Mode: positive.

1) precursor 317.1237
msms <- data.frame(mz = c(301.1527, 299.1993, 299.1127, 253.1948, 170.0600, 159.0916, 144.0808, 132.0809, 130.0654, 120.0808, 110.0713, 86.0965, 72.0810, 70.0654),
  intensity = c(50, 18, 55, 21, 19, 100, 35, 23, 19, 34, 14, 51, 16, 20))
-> Losses from the precursor: H2O to 299.1127. Best ion formula, uncertain: C15H17N4O4+. Estimated probability 0.52. tR 155 s.

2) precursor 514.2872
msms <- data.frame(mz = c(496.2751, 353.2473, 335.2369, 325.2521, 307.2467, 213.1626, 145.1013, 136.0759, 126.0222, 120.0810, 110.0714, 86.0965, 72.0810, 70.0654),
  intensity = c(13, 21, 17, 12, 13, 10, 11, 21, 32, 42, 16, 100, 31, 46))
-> Losses from the precursor: H2O to 496.2751. Best ion formula, uncertain: C26H44NO7S+. This scan alone may not settle the call. Estimated probability 0.62. tR 167 s.

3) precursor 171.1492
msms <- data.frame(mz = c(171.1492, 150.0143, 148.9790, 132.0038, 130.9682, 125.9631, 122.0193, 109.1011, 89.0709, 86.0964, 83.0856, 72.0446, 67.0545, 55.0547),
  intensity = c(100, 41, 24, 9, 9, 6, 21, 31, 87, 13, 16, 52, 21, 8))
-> [M+H]+ of C9H18N2O; best candidate, uncertain: 3-Cyclohexyl-1,1-dimethylurea, CN(C)C(=O)NC1CCCCC1. Estimated probability 0.61. tR 157 s.
Candidates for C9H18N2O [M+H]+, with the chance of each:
- 0.61 3-Cyclohexyl-1,1-dimethylurea, CN(C)C(=O)NC1CCCCC1
- 0.39 something else

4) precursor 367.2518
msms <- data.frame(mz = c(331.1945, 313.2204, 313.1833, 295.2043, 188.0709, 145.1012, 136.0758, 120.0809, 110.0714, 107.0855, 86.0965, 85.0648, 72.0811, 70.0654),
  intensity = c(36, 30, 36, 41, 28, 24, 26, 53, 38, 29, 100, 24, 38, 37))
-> Losses from the precursor: 3 H2O to 313.2204. Small ions: 120.0809 C8H10N+, 107.0855 C8H11+, 86.0965 C5H12N+, 72.0811 C4H10N+, 70.0654 C4H8N+. Formula: undetermined. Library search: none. tR 159 s.

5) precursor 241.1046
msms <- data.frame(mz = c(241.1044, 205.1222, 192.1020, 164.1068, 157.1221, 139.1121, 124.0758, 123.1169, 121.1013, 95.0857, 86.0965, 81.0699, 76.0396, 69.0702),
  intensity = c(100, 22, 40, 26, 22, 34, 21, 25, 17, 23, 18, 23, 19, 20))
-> Small ions: 95.0857 C7H11+, 86.0965 C5H12N+, 81.0699 C6H9+, 76.0396 C2H6NO2+, 69.0702 C5H9+. Formula: undetermined. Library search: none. tR 155 s.

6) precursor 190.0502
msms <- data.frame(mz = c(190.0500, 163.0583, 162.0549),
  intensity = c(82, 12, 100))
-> Losses from the precursor: CO to 162.0549. Likely Kynurenic acid, O=C(O)c1cc(=O)c2ccccc2[nH]1 (C10H7NO3, [M+H]+). Class: Quinolines and derivatives. Estimated probability 0.79. tR 165 s.
Candidates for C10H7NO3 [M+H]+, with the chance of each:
- 0.79 Kynurenic acid, O=C(O)c1cc(=O)c2ccccc2[nH]1
- 0.05 8-hydroxy-2-quinolinecarboxylic acid, O=C(O)c1ccc2cccc(O)c2n1
- 0.16 something else

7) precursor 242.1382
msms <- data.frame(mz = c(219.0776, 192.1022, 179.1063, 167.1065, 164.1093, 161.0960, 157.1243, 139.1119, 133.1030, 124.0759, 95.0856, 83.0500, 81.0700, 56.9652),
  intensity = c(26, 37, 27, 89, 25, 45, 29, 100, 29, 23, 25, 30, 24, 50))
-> Losses from the precursor: C2H5NO2 to 167.1065. Tentatively 10-(carboxymethylamino)-10-oxodecanoic acid, O=C(O)CCCCCCCCC(=O)NCC(=O)O or a related isomer (C12H21NO5, [M+H-H2O]+). Class: Carboxylic acids and derivatives. Estimated probability 0.50. tR 158 s.
Candidates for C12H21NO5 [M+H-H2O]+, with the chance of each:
- 0.39 10-(carboxymethylamino)-10-oxodecanoic acid, O=C(O)CCCCCCCCC(=O)NCC(=O)O
- 0.61 something else

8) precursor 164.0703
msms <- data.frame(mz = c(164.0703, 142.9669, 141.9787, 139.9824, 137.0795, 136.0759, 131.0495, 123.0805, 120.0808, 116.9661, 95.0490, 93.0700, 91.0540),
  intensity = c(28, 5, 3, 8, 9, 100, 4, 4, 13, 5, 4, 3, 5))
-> Losses from the precursor: CO to 136.0759, CO2 to 120.0808. Tentatively Tyrosine, NC(Cc1ccc(O)cc1)C(=O)O or a related isomer (C9H11NO3, [M+H-H2O]+). Estimated probability 0.58. tR 161 s.
Candidates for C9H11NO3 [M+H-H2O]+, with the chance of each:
- 0.07 Tyrosine, NC(Cc1ccc(O)cc1)C(=O)O
- 0.03 3-Hydroxyphenylalanine, NC(Cc1cccc(O)c1)C(=O)O
- 0.90 something else

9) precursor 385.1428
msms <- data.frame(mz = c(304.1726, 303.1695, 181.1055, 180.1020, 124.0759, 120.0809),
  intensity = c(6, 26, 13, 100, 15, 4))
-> Candidate ion formulas, none certain: C17H25N2O6S+ (90% of fragment height). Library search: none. tR 165 s.

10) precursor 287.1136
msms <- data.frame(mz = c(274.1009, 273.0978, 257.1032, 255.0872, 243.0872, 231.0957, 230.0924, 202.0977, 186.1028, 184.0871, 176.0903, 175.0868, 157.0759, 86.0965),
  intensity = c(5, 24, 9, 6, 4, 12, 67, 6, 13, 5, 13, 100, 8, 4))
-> Best ion formula, uncertain: C14H15N4O3+. Estimated probability 0.88. tR 167 s.

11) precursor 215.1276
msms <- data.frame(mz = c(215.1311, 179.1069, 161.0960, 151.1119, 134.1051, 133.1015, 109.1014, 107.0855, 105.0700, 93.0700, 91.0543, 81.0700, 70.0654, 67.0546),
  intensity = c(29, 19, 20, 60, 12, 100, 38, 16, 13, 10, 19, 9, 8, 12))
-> Losses from the precursor: 2 H2O to 179.1069, 3 H2O to 161.0960, CH2O2 + H2O to 151.1119. A weak lead: FA 11:2;O2, C11H18O4, [M+H]+. Estimated probability 0.65. tR 166 s.

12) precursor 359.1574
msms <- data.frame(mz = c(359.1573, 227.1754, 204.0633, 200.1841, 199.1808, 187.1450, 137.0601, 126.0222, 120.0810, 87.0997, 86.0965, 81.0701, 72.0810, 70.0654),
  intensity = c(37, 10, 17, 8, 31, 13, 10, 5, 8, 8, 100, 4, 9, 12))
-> Likely formula C17H24N2O5 ([M+Na]+, ion C17H24N2NaO5+). Estimated probability 0.74. tR 164 s.

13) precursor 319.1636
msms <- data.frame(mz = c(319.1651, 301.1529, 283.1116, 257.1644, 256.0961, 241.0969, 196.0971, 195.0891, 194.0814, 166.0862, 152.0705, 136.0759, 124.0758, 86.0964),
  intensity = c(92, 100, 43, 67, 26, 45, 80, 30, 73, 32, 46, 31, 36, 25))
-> Losses from the precursor: H2O to 301.1529. Best ion formula, uncertain: C17H23N2O4+. This scan alone may not settle the call. Estimated probability 0.90. tR 160 s.

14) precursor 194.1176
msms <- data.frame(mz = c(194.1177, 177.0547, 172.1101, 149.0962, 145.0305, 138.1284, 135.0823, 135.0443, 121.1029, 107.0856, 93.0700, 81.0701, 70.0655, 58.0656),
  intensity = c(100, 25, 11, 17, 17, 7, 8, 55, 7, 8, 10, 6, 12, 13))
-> Losses from the precursor: CH3NO to 149.0962, C3H9N to 135.0443. Likely formula C11H15NO2 ([M+H]+, ion C11H16NO2+). Estimated probability 0.87. tR 151 s.

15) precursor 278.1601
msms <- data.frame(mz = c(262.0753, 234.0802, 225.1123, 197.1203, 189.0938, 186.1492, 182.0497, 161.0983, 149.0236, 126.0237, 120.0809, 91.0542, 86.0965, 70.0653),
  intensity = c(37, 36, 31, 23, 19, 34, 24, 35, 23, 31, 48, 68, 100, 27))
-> Composition C12H24NO6+; not identified further. This scan alone may not settle the call. Estimated probability 0.96. tR 162 s.

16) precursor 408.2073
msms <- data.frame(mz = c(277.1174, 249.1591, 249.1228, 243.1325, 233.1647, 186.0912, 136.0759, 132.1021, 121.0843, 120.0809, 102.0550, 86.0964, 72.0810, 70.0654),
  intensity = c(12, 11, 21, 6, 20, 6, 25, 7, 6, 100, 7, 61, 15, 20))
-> Small ions: 120.0809 C8H10N+, 102.0550 C4H8NO2+, 86.0964 C5H12N+, 72.0810 C4H10N+, 70.0654 C4H8N+. Formula: undetermined. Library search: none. tR 161 s.

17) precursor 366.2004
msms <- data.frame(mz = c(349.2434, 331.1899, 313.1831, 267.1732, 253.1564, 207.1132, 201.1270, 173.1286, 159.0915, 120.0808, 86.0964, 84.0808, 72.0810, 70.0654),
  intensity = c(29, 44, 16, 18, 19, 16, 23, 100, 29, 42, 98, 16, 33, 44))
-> Likely formula C18H27N3O5 ([M+H]+, ion C18H28N3O5+). This scan alone may not settle the call. Estimated probability 0.74. tR 149 s.
Candidates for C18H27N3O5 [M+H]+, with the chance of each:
- 0.17 Ser-Ile-Phe, CCC(C)C(NC(=O)C(N)CO)C(=O)NC(Cc1ccccc1)C(=O)O
- 0.09 Ser-Leu-Phe, CC(C)CC(NC(=O)C(N)CO)C(=O)NC(Cc1ccccc1)C(=O)O
- 0.74 something else

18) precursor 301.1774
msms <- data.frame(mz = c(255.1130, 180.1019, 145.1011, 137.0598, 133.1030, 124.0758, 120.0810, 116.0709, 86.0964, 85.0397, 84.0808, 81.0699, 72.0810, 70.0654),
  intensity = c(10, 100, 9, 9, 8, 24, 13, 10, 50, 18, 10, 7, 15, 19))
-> Best ion formula, uncertain: C14H25N2O5+. May be an in-source fragment. Estimated probability 0.75. tR 158 s.

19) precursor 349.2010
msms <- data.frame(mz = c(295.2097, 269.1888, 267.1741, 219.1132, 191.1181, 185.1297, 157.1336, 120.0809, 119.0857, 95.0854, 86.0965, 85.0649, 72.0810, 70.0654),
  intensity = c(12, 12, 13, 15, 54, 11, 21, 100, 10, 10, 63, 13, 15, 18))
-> Small ions: 120.0809 C8H10N+, 95.0854 C7H11+, 86.0965 C5H12N+, 72.0810 C4H10N+, 70.0654 C4H8N+. Formula: undetermined. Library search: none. tR 152 s.

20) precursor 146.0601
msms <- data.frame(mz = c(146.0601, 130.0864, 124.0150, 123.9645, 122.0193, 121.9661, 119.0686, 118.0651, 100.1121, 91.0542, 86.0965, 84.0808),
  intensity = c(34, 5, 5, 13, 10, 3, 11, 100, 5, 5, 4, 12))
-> Losses from the precursor: CO to 118.0651. Composition C9H8NO+; not identified further. Class: Indoles and derivatives. This scan alone may not settle the call. Estimated probability 0.98. tR 160 s.

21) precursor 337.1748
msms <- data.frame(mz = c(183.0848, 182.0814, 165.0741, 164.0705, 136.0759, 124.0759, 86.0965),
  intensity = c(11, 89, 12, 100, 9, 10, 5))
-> Likely formula C17H24N2O5 ([M+H]+, ion C17H25N2O5+). This scan alone may not settle the call. Estimated probability 0.79. tR 162 s.

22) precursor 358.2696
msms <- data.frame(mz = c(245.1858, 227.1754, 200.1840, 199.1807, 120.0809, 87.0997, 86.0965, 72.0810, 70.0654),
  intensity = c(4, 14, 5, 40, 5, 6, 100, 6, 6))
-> Likely formula C18H35N3O4 ([M+H]+, ion C18H36N3O4+). Estimated probability 0.98. tR 155 s.
Candidates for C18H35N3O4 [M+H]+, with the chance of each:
- 0.15 Leu-leu-leu, CC(C)CC(N)C(=O)NC(CC(C)C)C(=O)NC(CC(C)C)C(=O)O
- 0.04 Ile-Ile-Ile, CCC(C)C(N)C(=O)NC(C(=O)NC(C(=O)O)C(C)CC)C(C)CC
- 0.81 something else

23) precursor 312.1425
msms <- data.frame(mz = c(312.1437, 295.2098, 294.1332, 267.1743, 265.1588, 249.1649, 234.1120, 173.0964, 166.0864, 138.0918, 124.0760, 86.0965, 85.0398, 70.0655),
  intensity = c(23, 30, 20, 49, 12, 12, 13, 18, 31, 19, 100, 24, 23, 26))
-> Losses from the precursor: H2O to 294.1332, C6H10O4 to 166.0864. Best ion formula, uncertain: C15H22NO6+. Estimated probability 0.87. tR 166 s.
Candidates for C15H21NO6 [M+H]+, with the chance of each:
- 0.22 Domoic acid, CC(=CC=CC(C)C(=O)O)C1CNC(C(=O)O)C1CC(=O)O
- 0.78 something else

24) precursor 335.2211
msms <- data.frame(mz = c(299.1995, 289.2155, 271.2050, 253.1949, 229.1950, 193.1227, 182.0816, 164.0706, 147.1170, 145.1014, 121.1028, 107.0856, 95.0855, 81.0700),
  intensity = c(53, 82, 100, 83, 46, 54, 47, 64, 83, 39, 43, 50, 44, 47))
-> Losses from the precursor: 2 H2O to 299.1995, CH2O2 to 289.2155, CH2O2 + H2O to 271.2050. Small ions: 147.1170 C11H15+, 145.1014 C11H13+, 107.0856 C8H11+, 95.0855 C7H11+, 81.0700 C6H9+. Formula: undetermined. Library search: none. tR 169 s.

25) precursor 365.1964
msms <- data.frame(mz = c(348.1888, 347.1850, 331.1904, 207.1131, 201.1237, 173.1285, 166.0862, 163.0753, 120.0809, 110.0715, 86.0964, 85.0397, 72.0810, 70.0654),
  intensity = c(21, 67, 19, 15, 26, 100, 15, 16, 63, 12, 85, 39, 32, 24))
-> Losses from the precursor: H2O to 347.1850. Small ions: 120.0809 C8H10N+, 86.0964 C5H12N+, 85.0397 C3H5N2O+, 72.0810 C4H10N+, 70.0654 C4H8N+. Candidate ion formulas, none certain: C21H25N4O2+ (87% of fragment height). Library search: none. tR 156 s.

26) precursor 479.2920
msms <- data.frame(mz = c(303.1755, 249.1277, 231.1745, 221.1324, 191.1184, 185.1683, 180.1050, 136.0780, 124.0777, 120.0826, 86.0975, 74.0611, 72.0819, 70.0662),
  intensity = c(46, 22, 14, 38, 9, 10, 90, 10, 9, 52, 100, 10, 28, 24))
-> Small ions: 86.0975 C5H12N+, 74.0611 C3H8NO+, 72.0819 C4H10N+, 70.0662 C4H8N+. Formula: undetermined. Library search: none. tR 166 s.

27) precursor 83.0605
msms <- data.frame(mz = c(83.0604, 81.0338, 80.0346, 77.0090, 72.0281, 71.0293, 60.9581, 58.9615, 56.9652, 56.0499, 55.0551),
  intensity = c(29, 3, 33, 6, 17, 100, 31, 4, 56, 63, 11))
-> Losses from the precursor: HCN to 56.0499. Composition C4H7N2+; not identified further. This scan alone may not settle the call. Much of the strong signal is not assigned to this ion. tR 153 s.

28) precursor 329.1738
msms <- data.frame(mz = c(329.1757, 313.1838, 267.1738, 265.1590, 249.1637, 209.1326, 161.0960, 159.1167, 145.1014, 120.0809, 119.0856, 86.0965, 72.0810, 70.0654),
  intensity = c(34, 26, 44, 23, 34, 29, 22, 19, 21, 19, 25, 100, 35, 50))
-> Losses from the precursor: CH2O2 + H2O to 265.1590. Small ions: 145.1014 C11H13+, 119.0856 C9H11+, 86.0965 C5H12N+, 72.0810 C4H10N+, 70.0654 C4H8N+. Formula: undetermined. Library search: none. tR 151 s.

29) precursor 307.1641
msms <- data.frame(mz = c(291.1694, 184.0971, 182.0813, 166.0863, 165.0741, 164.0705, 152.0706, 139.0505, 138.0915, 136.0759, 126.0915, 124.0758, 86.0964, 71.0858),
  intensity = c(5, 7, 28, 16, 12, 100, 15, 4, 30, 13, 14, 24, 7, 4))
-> Small ions: 86.0964 C5H12N+. Candidate ion formulas, none certain: C16H23N2O4+ (90% of fragment height). Top candidate: [M+H]+ of C16H22N2O4. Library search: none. tR 160 s.

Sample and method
Species: Mus musculus
Mass spectrometer: Q-Exactive
Study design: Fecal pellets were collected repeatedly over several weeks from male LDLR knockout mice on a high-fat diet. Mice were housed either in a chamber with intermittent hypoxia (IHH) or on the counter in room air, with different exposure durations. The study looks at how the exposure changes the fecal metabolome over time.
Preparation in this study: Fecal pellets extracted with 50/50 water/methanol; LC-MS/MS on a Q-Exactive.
Material: feces
Time: collection 4
Treatment: room air control
Setting: On counter
Genotype: LDLR knockout
Cage: 7
Medium: high-fat diet
Latitude and longitude as deposited: 32.84 N, 117.26 W
Extract: 50/50 water/methanol
Dose: 6 weeks
Dataset: Mouse Fecal Metabolites
Tags: Mouse, Fecal, Feces
Accession: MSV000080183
